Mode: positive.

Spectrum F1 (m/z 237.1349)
70.066 28 C4H8N+
71.069 13
72.081 8 C4H10N+
82.053 9
110.071 100 C5H8N3+
111.075 38
138.066 7 C6H8N3O+
163.106 16
164.119 16 C9H14N3+
166.061 25 C7H8N3O2+
167.065 13
208.128 11
209.141 14 C10H17N4O+
237.137 78 C11H17N4O2+ precursor
Which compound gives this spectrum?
Likely formula C11H16N4O2 ([M+H]+, ion C11H17N4O2+). Class: Carboxylic acids and derivatives. It comes off at 22 s.

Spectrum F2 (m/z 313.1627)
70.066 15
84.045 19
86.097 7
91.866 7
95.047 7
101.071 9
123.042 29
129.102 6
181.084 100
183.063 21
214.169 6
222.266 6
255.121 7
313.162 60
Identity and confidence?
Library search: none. Tentative formulas, best first: C12H21N6O4+ 0.42. By mass alone: 129.102 C6H13N2O+, 101.071 C4H9N2O+, 86.097 C5H12N+, 84.045 C4H6NO+, 70.066 C4H8N+. It comes off at 167 s.

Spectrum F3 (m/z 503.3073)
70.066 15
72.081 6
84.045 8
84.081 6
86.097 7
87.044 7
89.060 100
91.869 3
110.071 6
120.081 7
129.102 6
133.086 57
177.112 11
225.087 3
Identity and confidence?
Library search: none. Formula: undetermined. By mass alone: 133.086 C6H13O3+, 129.102 C6H13N2O+, 120.081 C8H10N+, 110.071 C5H8N3+, 89.060 C4H9O2+, 87.044 C4H7O2+, 86.097 C5H12N+, 84.081 C5H10N+, 84.045 C4H6NO+, 72.081 C4H10N+, 70.066 C4H8N+. It comes off at 173 s.

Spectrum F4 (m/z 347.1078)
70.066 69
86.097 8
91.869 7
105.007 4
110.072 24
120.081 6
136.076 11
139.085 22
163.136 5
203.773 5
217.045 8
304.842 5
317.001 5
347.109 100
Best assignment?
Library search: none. Tentative formulas, best first: C12H16N6NaO5+ 0.09. By mass alone: 136.076 C8H10NO+, 120.081 C8H10N+, 110.072 C5H8N3+, 86.097 C5H12N+, 70.066 C4H8N+. It comes off at 180 s.

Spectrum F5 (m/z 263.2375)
64.978 18
67.055 28 C5H7+
81.070 72 C6H9+
95.086 62 C7H11+
109.102 51 C8H13+
121.101 22 C9H13+
123.117 23 C9H15+
133.101 24 C10H13+
135.117 23 C10H15+
147.117 26 C11H15+
149.133 19 C11H17+
161.133 18 C12H17+
245.227 63 C18H29+
263.238 100 C18H31O+ precursor
Identity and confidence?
Composition C18H31O+; not identified further. Class: Fatty Acyls. It comes off at 309 s.

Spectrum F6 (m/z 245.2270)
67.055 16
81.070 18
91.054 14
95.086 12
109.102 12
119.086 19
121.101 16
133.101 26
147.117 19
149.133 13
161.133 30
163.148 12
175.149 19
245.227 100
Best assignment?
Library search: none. Formula: undetermined. By mass alone: 163.148 C12H19+, 149.133 C11H17+, 147.117 C11H15+, 133.101 C10H13+, 121.101 C9H13+, 119.086 C9H11+, 109.102 C8H13+, 95.086 C7H11+, 91.054 C7H7+, 81.070 C6H9+, 67.055 C5H7+. It comes off at 310 s.

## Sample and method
Sample origin: Pseudomonas psychrophila
Instrument: Q Exactive
Study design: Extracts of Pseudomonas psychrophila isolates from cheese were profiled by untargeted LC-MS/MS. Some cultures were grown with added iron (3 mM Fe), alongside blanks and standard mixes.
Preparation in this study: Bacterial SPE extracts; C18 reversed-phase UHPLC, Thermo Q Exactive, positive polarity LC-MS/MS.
Method: C18 RP, positive, Q Exactive
Dataset: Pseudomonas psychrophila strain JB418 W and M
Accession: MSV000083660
